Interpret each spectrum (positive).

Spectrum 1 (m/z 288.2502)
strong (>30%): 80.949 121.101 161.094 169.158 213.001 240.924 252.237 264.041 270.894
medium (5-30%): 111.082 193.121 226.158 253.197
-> Not annotated. Retention 4.4 min.

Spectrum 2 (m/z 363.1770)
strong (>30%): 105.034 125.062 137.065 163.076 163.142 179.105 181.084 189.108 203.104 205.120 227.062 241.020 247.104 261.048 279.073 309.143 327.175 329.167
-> Tentative composition C20H27O6+. This scan alone may not settle the call. Some main peaks are unassigned, so the spectrum may be mixed. Retention 3.1 min.

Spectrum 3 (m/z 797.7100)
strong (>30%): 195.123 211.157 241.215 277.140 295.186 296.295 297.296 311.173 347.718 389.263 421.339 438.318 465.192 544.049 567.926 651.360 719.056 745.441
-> Tentative composition C46H93N4O6+. Another ion of the same compound would help confirm this. Retention 6.0 min.

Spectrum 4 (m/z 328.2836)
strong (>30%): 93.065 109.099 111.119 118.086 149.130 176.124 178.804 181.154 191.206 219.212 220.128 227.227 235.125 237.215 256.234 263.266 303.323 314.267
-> Tentative composition C19H38NO3+. Some main peaks are unassigned, so the spectrum may be mixed. Retention 7.0 min.

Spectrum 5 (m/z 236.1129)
strong (>30%): 83.086 [C6H11+ (C3H7NO6 lost)] 159.064 [C7H11O4+ (C2H7NO2 lost)]
medium (5-30%): 131.974 143.104 155.138 189.092 194.000 201.111 217.112 236.111 [C9H18NO6+ precursor]
-> Tentatively triacetin, CC(=O)OCC(COC(C)=O)OC(C)=O (C9H14O6, [M+NH4]+). Retention 3.1 min.
Chance of each structure for C9H14O6 [M+NH4]+: triacetin, CC(=O)OCC(COC(C)=O)OC(C)=O (52%); something else (48%)

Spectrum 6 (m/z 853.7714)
strong (>30%): 324.325 [C21H42NO+] 853.773 [C50H101N4O6+ precursor]
medium (5-30%): 89.061 226.838 251.870 283.313 [C18H39N2+] 319.135 324.237 [C15H34NO6+] 324.398 325.330 326.334 427.385 428.386 430.239 449.377 450.368 [C26H48N3O3+] 496.238 557.147
-> Tentatively carboxymethyl-dimethyl-[3-(octadecanoylamino)propyl]azanium, CCCCCCCCCCCCCCCCCC(=O)NCCC[N+](C)(C)CC(=O)[O-] or a related isomer (C25H50N2O3, [2M+H]+). Another ion of the same compound would help confirm this. Retention 6.6 min.

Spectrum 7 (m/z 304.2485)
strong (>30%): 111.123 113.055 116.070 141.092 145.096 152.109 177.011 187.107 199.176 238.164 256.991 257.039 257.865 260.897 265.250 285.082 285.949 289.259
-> Tentative composition C16H34NO4+. This scan alone may not settle the call. Some main peaks are unassigned, so the spectrum may be mixed. Retention 1.8 min.

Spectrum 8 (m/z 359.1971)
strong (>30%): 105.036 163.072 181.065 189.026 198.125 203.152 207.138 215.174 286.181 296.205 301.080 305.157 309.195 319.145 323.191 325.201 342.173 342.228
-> Tentative composition C20H27N2O4+. Some main peaks are unassigned, so the spectrum may be mixed. Retention 3.4 min.

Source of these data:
Sample origin: Homo sapiens
Acquired on: maXis
Treatment: personal products before study
Method: C18 positive ESI, maXis Q-TOF
Clinical group: healthy
Time: week 0.5
Material: skin swab, Foot
Title: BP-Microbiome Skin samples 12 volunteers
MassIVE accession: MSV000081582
